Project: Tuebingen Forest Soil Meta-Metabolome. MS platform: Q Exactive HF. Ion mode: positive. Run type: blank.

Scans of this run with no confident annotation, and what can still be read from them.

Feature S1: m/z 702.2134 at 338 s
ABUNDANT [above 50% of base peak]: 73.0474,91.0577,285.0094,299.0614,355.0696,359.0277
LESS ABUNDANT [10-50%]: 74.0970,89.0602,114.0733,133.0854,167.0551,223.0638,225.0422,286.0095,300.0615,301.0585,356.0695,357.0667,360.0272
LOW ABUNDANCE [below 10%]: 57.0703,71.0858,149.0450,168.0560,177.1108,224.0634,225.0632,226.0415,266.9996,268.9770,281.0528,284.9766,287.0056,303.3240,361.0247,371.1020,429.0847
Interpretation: Likely siloxane background ion.

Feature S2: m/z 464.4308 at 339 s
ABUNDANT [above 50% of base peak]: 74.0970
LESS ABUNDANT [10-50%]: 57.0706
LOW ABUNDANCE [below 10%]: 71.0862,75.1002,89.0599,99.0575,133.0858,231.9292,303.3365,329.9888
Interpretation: By mass alone: 89.0599 C4H9O2+, 74.0970 C4H12N+. Formula: undetermined. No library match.

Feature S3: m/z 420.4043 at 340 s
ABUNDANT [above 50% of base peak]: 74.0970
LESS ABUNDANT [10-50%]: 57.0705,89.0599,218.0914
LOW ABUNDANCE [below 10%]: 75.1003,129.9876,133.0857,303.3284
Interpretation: By mass alone: 89.0599 C4H9O2+, 74.0970 C4H12N+. Formula: undetermined. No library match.

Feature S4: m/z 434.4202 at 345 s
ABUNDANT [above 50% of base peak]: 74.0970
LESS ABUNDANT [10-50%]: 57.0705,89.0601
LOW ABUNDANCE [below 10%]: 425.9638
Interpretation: Best ion formula, uncertain: C25H56NO4+.
Annotated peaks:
- m/z 57.0705 C4H9+

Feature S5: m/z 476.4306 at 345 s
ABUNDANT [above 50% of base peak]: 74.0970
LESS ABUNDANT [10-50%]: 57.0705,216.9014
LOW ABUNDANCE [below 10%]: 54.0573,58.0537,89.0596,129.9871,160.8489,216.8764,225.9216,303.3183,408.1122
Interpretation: Best ion formula, uncertain: C27H58NO5+. Another ion of the same compound would help confirm this.
Annotated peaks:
- m/z 57.0705 C4H9+
- m/z 74.0970 C4H12N+

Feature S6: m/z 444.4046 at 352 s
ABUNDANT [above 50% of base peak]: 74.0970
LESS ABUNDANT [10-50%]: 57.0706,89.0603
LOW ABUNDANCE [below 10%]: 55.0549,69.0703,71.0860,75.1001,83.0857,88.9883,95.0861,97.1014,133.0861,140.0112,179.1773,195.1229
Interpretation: Best ion formula, uncertain: C26H54NO4+.
Annotated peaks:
- m/z 57.0706 C4H9+
- m/z 69.0703 C5H9+
- m/z 74.0970 C4H12N+
- m/z 83.0857 C6H11+
- m/z 97.1014 C7H13+

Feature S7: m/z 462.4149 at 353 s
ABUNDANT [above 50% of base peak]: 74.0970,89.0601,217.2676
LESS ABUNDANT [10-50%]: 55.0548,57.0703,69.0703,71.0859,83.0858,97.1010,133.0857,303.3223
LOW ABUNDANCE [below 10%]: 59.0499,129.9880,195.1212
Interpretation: Best ion formula, uncertain: C26H56NO5+.
Annotated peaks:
- m/z 55.0548 C4H7+
- m/z 57.0703 C4H9+
- m/z 59.0499 C3H7O+
- m/z 69.0703 C5H9+
- m/z 71.0859 C5H11+
- m/z 83.0858 C6H11+
- m/z 97.1010 C7H13+

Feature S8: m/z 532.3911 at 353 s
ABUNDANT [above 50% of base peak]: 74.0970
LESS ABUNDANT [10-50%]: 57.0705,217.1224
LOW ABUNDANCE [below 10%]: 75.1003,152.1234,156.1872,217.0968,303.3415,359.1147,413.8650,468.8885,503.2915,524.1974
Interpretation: By mass alone: 74.0970 C4H12N+. Tentative formulas, best first: C32H55NO3P+, score 0.16. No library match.

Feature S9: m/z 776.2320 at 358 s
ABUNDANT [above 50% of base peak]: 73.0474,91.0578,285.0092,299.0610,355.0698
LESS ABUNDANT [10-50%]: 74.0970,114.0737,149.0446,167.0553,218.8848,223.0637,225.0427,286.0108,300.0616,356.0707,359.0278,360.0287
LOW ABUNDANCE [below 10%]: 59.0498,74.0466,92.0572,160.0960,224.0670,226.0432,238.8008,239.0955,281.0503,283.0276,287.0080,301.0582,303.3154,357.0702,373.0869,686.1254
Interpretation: Likely siloxane background ion.

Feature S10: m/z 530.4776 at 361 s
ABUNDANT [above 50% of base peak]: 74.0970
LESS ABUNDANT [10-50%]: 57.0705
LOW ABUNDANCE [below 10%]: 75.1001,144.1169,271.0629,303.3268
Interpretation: Best ion formula, uncertain: C31H64NO5+.
Annotated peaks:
- m/z 57.0705 C4H9+

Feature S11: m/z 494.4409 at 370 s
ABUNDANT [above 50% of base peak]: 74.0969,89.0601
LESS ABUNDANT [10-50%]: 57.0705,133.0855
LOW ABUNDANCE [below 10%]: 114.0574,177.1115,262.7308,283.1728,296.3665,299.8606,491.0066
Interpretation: Best ion formula, uncertain: C27H60NO6+.
Annotated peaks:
- m/z 57.0705 C4H9+

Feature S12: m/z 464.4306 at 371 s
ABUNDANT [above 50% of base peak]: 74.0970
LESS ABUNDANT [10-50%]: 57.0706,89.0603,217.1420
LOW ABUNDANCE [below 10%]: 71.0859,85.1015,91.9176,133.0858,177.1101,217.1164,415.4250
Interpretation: By mass alone: 133.0858 C6H13O3+, 89.0603 C4H9O2+, 74.0970 C4H12N+. Formula: undetermined. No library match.

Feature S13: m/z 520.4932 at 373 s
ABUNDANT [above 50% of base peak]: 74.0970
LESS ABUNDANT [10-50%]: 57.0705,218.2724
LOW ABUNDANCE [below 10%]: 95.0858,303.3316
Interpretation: By mass alone: 95.0858 C7H11+, 74.0970 C4H12N+. Formula: undetermined. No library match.

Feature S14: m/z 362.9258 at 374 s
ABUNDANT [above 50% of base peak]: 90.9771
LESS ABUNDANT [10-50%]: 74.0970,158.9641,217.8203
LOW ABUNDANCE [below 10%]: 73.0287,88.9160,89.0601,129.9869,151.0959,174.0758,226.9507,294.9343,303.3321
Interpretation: Likely salt cluster ion: C5H5O10Na6+.

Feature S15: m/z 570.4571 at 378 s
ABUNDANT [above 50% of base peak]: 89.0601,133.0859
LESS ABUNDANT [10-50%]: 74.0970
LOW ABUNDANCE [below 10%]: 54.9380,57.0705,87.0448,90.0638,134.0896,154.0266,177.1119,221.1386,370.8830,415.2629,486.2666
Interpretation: Likely formula C29H60O9 ([M+NH4]+, ion C29H64NO9+).
Ranked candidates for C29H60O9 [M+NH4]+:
- CCCCCCCCCCCCCOCCOCCOCCOCCOCCOCCOCCOCCO 0.19
- other 0.81
Annotated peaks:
- m/z 57.0705 C4H9+
- m/z 87.0448 C4H7O2+
- m/z 89.0601 C4H9O2+
- m/z 133.0859 C6H13O3+
- m/z 177.1119 C8H17O4+

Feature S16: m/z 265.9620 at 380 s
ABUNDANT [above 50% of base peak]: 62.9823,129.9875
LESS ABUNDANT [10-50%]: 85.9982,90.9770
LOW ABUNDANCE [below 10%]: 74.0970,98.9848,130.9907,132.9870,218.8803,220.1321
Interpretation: Likely inorganic or metal-containing ion.
